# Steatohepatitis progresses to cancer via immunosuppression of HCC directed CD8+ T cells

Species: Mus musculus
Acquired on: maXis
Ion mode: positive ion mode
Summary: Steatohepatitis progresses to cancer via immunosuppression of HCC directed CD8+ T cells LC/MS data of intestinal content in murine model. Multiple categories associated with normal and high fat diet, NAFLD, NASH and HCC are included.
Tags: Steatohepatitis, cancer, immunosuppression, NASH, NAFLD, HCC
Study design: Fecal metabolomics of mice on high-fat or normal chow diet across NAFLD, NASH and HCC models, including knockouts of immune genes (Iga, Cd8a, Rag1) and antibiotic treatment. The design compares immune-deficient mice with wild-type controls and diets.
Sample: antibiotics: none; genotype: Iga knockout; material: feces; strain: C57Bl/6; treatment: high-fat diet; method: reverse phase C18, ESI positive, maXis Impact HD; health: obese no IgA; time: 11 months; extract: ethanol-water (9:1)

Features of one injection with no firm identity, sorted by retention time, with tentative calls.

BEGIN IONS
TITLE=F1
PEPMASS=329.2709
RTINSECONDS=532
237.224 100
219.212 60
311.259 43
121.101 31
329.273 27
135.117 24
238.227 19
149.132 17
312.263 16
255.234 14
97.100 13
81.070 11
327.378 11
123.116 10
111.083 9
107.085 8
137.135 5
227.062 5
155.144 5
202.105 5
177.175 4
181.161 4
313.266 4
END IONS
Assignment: Ion formula C19H37O4+; adduct and structure open. A better scan would help confirm this. Confidence 0.96.
Annotated peaks: 311.259 C19H35O3+ loss of H2O | 219.212 C16H27+ | 155.144 C10H19O+ | 149.132 C11H17+ | 135.117 C10H15+ | 123.116 C9H15+ | 121.101 C9H13+ | 107.085 C8H11+ | 81.070 C6H9+

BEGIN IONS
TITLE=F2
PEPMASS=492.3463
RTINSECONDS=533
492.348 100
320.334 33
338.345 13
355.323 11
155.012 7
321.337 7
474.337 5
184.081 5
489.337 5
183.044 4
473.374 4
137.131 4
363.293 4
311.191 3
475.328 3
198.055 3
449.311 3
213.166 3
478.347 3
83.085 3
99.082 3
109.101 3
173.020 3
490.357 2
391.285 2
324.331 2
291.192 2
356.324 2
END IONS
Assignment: Tentative composition C25H51NO6P+. A better scan would help confirm this.

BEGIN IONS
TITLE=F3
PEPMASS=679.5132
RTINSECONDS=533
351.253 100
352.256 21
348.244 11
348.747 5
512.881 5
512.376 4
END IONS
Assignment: Likely the lipid MG 16:1 (C19H36O4, [2M+Na]+). This ion alone may not settle the call. Confidence 0.72.

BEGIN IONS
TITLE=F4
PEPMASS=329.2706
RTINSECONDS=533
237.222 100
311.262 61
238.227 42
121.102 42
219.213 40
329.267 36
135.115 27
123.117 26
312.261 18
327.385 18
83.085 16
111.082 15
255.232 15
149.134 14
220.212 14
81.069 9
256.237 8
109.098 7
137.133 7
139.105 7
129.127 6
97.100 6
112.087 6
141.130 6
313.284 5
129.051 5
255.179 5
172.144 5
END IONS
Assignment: Ion formula C19H37O4+; adduct and structure open. A better scan would help confirm this.

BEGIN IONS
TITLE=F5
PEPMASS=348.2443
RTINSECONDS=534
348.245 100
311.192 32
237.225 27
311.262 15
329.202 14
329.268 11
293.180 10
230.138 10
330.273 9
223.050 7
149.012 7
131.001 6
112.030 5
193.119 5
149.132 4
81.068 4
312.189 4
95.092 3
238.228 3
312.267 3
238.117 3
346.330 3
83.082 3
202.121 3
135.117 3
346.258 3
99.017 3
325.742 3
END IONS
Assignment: Fragments with one fitting formula: 149.132 C11H17+, 135.117 C10H15+. No formula scored well. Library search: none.

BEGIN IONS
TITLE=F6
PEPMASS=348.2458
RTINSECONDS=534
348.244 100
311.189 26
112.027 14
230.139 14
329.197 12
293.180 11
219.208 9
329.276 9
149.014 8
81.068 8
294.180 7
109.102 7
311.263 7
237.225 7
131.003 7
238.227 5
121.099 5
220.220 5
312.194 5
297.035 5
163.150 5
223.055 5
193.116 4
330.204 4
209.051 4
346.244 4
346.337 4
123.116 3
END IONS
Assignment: Fragments with one fitting formula: 123.116 C9H15+, 109.102 C8H13+. No formula scored well. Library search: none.

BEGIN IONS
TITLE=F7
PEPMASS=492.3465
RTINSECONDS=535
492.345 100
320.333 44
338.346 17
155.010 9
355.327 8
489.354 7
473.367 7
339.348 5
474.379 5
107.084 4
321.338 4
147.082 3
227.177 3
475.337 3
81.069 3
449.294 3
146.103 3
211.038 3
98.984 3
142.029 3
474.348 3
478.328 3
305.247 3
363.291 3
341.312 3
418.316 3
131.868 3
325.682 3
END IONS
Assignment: Likely the lipid LPE O-20:2 (C25H50NO6P, [M+H]+). Confidence 0.75.
Annotated peaks: 492.345 C25H51NO6P+ precursor | 478.328 C24H49NO6P+ loss of CH2 | 363.291 C23H39O3+ | 320.333 C22H42N+ | 211.038 C6H12O6P+ | 155.010 C3H8O5P+ | 98.984 H4O4P+ | 81.069 C6H9+

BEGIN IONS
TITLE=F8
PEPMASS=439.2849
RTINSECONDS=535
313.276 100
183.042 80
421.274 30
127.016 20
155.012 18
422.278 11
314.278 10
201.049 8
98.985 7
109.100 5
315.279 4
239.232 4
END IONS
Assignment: Tentatively CCCCCCCCCCCCCCCC(=O)OCC(O)COP(=O)(O)OCC or a related isomer (C21H43O7P, [M+H]+). Class: Glycerophospholipids. Confidence 0.65.
Possible structures for C21H43O7P [M+H]+ (probability): CCCCCCCCCCCCCCCC(=O)OCC(O)COP(=O)(O)OCC (65%) | CCCCCCCCCCCCCCCC(=O)OCC(O)COP(=O)(OC)OC (7%) | not listed (28%)
Annotated peaks: 421.274 C21H42O6P+ loss of H2O | 313.276 C19H37O3+ | 183.042 C5H12O5P+ | 127.016 C2H8O4P+ | 98.985 H4O4P+

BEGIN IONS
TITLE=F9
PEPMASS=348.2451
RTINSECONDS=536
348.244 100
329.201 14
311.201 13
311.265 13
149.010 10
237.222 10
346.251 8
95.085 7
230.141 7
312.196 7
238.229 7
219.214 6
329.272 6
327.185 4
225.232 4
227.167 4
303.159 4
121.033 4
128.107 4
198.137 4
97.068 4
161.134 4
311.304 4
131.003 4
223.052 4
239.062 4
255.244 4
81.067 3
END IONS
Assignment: Fragments with one fitting formula: 161.134 C12H17+, 95.085 C7H11+. No formula scored well. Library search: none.

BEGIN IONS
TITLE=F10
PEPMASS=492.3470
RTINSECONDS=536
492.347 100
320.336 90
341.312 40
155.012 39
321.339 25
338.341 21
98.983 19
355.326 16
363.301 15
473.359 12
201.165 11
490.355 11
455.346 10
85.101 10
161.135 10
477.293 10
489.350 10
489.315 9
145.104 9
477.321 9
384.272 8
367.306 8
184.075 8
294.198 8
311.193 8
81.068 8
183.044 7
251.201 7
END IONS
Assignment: Tentative composition C25H51NO6P+.

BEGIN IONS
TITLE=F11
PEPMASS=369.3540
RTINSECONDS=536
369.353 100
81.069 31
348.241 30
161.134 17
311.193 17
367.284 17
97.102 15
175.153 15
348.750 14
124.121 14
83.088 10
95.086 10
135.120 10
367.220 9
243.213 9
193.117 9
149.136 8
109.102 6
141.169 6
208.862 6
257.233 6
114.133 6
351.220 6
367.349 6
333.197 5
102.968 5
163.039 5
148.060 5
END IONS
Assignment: Tentative composition C27H45+.

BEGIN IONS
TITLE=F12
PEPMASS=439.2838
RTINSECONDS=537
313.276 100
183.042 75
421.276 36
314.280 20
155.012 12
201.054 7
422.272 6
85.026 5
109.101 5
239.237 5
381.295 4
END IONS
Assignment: Tentatively CCCCCCCCCCCCCCCC(=O)OCC(O)COP(=O)(O)OCC or a related isomer (C21H43O7P, [M+H]+). Class: Glycerophospholipids. Confidence 0.62.
Possible structures for C21H43O7P [M+H]+ (probability): CCCCCCCCCCCCCCCC(=O)OCC(O)COP(=O)(O)OCC (62%) | CCCCCCCCCCCCCCCC(=O)OCC(O)COP(=O)(OC)OC (7%) | not listed (31%)
Annotated peaks: 313.276 C19H37O3+ | 239.237 C16H31O+ | 183.042 C5H12O5P+ | 109.101 C8H13+

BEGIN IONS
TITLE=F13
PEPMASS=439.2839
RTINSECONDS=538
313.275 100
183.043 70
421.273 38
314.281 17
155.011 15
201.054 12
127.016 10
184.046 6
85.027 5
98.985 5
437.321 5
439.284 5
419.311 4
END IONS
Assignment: Tentatively CCCCCCCCCCCCCCCC(=O)OCC(O)COP(=O)(O)OCC or a related isomer (C21H43O7P, [M+H]+). Class: Glycerophospholipids. Confidence 0.64.
Possible structures for C21H43O7P [M+H]+ (probability): CCCCCCCCCCCCCCCC(=O)OCC(O)COP(=O)(O)OCC (64%) | CCCCCCCCCCCCCCCC(=O)OCC(O)COP(=O)(OC)OC (7%) | not listed (29%)
Annotated peaks: 439.284 C21H44O7P+ precursor | 421.273 C21H42O6P+ loss of H2O | 313.275 C19H37O3+ | 183.043 C5H12O5P+ | 155.011 C3H8O5P+ | 127.016 C2H8O4P+ | 98.985 H4O4P+

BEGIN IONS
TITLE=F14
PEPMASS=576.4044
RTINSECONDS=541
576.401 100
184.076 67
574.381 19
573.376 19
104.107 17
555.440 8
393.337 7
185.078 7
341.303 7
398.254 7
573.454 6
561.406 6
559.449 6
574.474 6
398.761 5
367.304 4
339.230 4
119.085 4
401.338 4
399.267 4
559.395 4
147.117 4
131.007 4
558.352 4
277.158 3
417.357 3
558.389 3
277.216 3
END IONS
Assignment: Likely the lipid LPC 22:2 (C30H58NO7P, [M+H]+). Confidence 0.75.
Annotated peaks: 576.401 C30H59NO7P+ precursor | 399.267 C22H40O4P+ | 393.337 C25H45O3+ | 339.230 C16H36O5P+ | 277.216 C18H29O2+ | 184.076 C12H10NO+ | 147.117 C11H15+ | 104.107 C5H14NO+

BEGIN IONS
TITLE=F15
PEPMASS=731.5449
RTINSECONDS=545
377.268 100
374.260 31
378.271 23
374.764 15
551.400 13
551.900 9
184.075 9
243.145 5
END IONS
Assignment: Ion formula C42H76NaO8+; adduct and structure open. A better scan would help confirm this. Confidence 0.90.
